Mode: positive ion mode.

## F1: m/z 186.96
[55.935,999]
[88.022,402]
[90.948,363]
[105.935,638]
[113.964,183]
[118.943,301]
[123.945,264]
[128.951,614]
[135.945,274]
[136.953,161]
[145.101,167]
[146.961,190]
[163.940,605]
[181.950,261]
Reads as inorganic or metal-containing ion. Confidence 0.80. Eluted at 193 s.

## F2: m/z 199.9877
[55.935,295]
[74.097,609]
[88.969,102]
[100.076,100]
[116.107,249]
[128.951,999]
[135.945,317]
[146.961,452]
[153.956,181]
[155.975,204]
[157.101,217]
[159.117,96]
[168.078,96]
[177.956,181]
Probably not a sample metabolite as such: iron adduct ion, FeC5H8N2O3+. Confidence 0.96. Eluted at 193 s.

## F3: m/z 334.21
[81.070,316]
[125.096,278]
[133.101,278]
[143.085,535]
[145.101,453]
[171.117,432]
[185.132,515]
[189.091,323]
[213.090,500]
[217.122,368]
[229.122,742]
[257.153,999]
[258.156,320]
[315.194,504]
Ion C20H29O4+, likely [M+H]+ of C20H28O4; structure open. What was isolated is the M+1 isotope of that ion. Confidence 0.80. Eluted at 194 s.

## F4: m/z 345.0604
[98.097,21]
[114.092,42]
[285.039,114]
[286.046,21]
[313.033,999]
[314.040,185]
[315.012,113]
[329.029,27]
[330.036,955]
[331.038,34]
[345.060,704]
Not annotated. Eluted at 195 s.

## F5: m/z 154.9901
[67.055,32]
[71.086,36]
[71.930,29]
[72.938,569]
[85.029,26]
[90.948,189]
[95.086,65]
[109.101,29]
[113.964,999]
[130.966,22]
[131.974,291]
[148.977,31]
Reads as inorganic or metal-containing ion. Confidence 0.80. Eluted at 195 s.

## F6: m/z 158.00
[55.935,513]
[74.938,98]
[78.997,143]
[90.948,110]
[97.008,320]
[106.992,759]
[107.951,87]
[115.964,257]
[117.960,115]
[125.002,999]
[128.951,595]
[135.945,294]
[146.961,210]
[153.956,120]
Reads as inorganic or metal-containing ion. Confidence 0.80. Eluted at 196 s.

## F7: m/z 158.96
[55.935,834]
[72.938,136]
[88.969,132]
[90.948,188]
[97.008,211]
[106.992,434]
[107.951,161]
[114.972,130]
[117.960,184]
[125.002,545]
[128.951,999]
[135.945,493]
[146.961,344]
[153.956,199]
Reads as inorganic or metal-containing ion. Confidence 0.80. Eluted at 196 s.

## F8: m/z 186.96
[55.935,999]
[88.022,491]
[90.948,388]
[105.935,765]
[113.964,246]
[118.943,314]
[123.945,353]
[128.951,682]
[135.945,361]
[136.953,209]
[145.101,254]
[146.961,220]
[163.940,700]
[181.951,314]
Reads as inorganic or metal-containing ion. Confidence 0.80. Eluted at 197 s.

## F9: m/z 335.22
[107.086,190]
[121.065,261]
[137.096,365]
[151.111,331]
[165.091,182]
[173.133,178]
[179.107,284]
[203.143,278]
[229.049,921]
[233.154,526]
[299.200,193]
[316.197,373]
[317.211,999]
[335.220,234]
Fragments with one fitting formula: 107.086 C8H11+. Eluted at 197 s.

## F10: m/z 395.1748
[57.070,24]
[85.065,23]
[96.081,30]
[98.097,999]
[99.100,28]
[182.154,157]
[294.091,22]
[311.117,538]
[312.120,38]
Fragments with one fitting formula: 98.097 C6H12N+. Eluted at 198 s.

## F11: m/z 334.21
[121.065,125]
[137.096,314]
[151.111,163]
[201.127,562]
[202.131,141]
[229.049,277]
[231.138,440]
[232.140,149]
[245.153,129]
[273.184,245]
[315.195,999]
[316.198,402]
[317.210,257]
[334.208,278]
Ion C20H29O4+, likely [M+H]+ of C20H28O4; structure open. What was isolated is the M+1 isotope of that ion. Confidence 0.71. Eluted at 198 s.

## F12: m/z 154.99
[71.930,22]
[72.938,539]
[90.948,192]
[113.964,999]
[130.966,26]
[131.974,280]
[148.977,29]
Reads as inorganic or metal-containing ion. Confidence 0.80. Eluted at 199 s.

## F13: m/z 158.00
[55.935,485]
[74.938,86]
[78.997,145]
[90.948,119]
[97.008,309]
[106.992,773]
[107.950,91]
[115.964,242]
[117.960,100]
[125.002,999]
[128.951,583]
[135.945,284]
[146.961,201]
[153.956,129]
Reads as inorganic or metal-containing ion. Confidence 0.80. Eluted at 199 s.

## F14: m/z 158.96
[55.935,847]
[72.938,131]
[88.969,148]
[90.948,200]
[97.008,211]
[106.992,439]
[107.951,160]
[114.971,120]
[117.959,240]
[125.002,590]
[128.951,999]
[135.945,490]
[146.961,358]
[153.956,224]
Reads as inorganic or metal-containing ion. Confidence 0.80. Eluted at 200 s.

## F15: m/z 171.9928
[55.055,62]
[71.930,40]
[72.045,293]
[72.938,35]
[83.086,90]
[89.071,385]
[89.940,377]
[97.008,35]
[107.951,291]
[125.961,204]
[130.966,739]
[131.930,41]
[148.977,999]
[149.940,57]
Reads as inorganic or metal-containing ion. Confidence 0.80. Eluted at 200 s.

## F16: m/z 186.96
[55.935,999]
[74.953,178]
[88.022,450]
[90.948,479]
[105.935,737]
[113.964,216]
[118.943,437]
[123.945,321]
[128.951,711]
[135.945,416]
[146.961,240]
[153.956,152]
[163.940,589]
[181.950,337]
Reads as inorganic or metal-containing ion. Confidence 0.80. Eluted at 200 s.

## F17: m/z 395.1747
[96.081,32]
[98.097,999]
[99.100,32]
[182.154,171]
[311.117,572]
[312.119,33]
Fragments with one fitting formula: 98.097 C6H12N+. Eluted at 201 s.

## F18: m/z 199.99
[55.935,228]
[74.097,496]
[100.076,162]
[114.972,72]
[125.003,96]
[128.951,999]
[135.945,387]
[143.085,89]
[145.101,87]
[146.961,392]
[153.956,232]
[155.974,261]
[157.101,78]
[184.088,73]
Probably not a sample metabolite as such: iron adduct ion, FeC4H13O3Cl+. Confidence 0.94. Eluted at 201 s.

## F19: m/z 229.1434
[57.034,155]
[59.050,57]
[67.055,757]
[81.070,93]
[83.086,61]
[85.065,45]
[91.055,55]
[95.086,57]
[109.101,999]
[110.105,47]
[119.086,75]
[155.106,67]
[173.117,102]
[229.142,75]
Fragments with one fitting formula: 109.101 C8H13+, 95.086 C7H11+, 83.086 C6H11+, 81.070 C6H9+, 67.055 C5H7+, 59.050 C3H7O+, 57.034 C3H5O+. Eluted at 202 s.

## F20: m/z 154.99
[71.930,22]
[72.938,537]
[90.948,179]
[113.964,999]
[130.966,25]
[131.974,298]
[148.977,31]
Reads as inorganic or metal-containing ion. Confidence 0.80. Eluted at 202 s.

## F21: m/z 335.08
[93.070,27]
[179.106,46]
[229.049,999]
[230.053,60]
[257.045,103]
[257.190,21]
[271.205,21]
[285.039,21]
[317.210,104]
Unassigned. Eluted at 202 s.

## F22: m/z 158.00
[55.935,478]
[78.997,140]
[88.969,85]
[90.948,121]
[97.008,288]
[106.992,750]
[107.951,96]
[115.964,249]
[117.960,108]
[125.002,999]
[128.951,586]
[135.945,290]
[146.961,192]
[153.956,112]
Reads as inorganic or metal-containing ion. Confidence 0.80. Eluted at 203 s.

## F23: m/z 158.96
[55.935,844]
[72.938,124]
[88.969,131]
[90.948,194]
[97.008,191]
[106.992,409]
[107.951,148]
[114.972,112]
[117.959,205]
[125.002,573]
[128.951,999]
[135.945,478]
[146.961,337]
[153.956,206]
Reads as inorganic or metal-containing ion. Confidence 0.80. Eluted at 203 s.

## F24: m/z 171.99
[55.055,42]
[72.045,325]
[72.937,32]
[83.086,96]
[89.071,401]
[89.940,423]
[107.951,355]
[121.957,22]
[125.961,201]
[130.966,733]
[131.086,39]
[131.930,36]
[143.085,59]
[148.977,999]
Reads as inorganic or metal-containing ion. Confidence 0.80. Eluted at 204 s.

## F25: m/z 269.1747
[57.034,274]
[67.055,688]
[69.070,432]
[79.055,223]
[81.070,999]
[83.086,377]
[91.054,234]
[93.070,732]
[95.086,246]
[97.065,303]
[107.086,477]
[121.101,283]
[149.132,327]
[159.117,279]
Fragments with one fitting formula: 149.132 C11H17+, 107.086 C8H11+, 97.065 C6H9O+, 95.086 C7H11+, 93.070 C7H9+, 91.054 C7H7+, 83.086 C6H11+, 81.070 C6H9+, 79.055 C6H7+, 69.070 C5H9+, 67.055 C5H7+, 57.034 C3H5O+. Possible markers: 91.054 (benzyl or tropylium). Eluted at 204 s.

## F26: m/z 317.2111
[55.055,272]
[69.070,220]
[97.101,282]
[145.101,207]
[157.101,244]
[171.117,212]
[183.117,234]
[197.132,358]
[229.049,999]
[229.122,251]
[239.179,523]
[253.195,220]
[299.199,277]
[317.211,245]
Fragments with one fitting formula: 171.117 C13H15+, 157.101 C12H13+, 145.101 C11H13+, 97.101 C7H13+, 69.070 C5H9+, 55.055 C4H7+. Eluted at 204 s.

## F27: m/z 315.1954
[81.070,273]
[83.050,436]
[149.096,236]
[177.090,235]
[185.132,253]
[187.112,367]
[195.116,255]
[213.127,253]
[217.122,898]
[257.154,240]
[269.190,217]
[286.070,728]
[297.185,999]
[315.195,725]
Fragments with one fitting formula: 83.050 C5H7O+, 81.070 C6H9+. Eluted at 205 s.

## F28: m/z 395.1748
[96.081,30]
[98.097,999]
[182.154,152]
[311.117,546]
Fragments with one fitting formula: 98.097 C6H12N+. Eluted at 205 s.

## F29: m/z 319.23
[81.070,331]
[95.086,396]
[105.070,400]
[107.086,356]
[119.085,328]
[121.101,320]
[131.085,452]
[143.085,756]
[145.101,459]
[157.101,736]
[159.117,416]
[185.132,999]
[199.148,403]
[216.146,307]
Fragments with one fitting formula: 119.085 C9H11+, 107.086 C8H11+, 105.070 C8H9+, 95.086 C7H11+, 81.070 C6H9+. Eluted at 206 s.

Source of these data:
Sample origin: Euphorbiaceae
Instrument: Q-Exactive Plus
Preparation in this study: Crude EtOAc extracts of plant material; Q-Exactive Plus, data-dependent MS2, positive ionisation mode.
Method: Q-Exactive Plus, ddMS2, positive mode
Extract: ethyl acetate
Material: plant crude extract
Setting: New Caledonia
Project: New Caledonian Euphorbiaceae part1
Keywords: euphorbiaceae, new-caledonia
